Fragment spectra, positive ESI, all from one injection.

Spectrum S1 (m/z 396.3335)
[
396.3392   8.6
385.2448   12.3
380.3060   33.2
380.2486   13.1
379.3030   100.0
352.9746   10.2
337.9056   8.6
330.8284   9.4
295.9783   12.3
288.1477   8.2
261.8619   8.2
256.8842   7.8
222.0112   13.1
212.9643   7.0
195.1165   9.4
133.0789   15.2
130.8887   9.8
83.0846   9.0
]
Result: Small ions: 83.0846 C6H11+. Formula: undetermined. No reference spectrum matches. Retention 6.9 min.

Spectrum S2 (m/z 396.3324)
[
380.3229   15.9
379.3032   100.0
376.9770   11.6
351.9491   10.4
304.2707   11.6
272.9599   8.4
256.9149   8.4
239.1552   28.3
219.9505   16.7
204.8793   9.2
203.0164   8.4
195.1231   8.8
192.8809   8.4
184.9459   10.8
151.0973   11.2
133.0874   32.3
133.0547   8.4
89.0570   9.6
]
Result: Losses from the precursor: NH3 to 379.3032. Formula: undetermined. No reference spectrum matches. Retention 7.0 min.

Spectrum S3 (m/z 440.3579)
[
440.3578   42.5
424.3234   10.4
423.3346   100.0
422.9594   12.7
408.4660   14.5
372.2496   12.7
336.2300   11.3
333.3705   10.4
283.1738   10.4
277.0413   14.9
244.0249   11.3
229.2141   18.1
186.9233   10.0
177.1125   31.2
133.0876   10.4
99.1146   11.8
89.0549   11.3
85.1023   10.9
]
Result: Best ion formula, uncertain: C22H50NO7+. This spectrum alone may not be enough to confirm it. Retention 7.0 min.

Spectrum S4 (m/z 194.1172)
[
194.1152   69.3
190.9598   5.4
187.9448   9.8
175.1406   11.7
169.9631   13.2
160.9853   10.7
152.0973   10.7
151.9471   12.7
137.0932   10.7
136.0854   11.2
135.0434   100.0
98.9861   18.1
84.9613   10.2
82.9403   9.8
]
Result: Best ion formula, uncertain: C11H16NO2+. Retention 7.0 min.

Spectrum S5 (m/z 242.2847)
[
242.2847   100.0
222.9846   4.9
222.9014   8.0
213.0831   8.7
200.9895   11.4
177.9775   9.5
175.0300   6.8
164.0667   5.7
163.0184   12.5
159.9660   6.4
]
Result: Best ion formula, uncertain: C16H36N+. This scan alone may not settle the call. Retention 7.0 min.

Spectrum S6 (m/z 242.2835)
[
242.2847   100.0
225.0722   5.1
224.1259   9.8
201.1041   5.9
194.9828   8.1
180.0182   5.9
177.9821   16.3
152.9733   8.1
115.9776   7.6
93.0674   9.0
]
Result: Best ion formula, uncertain: C16H36N+. Retention 7.0 min.

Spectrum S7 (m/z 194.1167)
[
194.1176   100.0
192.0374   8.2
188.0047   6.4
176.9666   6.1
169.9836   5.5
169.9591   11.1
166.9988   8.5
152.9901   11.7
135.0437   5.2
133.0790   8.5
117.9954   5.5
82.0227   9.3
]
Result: Best ion formula, uncertain: C11H16NO2+. This scan alone may not settle the call. Retention 7.1 min.

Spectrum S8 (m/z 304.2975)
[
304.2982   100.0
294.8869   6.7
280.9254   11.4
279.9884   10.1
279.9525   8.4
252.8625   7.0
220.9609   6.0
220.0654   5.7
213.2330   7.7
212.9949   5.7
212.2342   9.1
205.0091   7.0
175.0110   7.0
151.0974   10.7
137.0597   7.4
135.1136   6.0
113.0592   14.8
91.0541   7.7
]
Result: Best ion formula, uncertain: C21H38N+. This scan alone may not settle the call. Retention 7.3 min.

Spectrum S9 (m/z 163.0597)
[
145.0532   28.0
144.0531   6.8
128.0301   6.8
127.0339   9.9
119.0083   11.0
117.0535   100.0 = C5H9O3+ loss of CH2O2
115.0363   7.9
115.0127   6.3
105.0368   4.4
100.0104   7.9
99.0417   54.2
87.0412   16.2
85.0280   13.7 = C4H5O2+ loss of C2H6O3
]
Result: The ion is C6H11O5+. This scan alone may not settle the call. Retention 7.5 min.

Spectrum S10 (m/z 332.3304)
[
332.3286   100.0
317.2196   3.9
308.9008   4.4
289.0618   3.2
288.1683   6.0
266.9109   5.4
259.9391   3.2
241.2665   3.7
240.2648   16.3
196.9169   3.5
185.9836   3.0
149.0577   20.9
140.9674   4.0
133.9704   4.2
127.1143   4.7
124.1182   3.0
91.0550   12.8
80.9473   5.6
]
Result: Best ion formula, uncertain: C23H42N+. Retention 8.4 min.

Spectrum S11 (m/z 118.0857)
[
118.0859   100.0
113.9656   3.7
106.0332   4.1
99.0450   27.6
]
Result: Best ion formula, uncertain: C5H12NO2+. Retention 8.5 min.

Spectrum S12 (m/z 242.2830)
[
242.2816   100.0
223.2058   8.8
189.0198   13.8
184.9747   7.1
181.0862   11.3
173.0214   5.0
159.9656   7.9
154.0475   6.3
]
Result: Best ion formula, uncertain: C16H36N+. Retention 8.8 min.

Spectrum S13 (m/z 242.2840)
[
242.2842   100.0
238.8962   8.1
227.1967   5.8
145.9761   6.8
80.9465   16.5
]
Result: Best ion formula, uncertain: C16H36N+. Retention 8.9 min.

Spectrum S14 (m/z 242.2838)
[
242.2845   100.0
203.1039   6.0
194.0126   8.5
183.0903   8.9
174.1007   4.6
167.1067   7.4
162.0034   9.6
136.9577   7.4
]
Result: Best ion formula, uncertain: C16H36N+. Retention 8.9 min.

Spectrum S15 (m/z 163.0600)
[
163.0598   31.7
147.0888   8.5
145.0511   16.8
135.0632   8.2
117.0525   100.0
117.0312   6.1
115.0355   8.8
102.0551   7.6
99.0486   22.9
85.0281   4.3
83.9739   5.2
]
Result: The ion is C6H11O5+. This scan alone may not settle the call. Retention 9.1 min.

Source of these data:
Species: Homo sapiens
Mass spectrometer: maXis
Clinical group: cystic fibrosis
Method: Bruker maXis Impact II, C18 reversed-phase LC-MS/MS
Material: sputum
Extract: ethyl acetate and methanol
Study: Longitudinal CF Sputum Samples
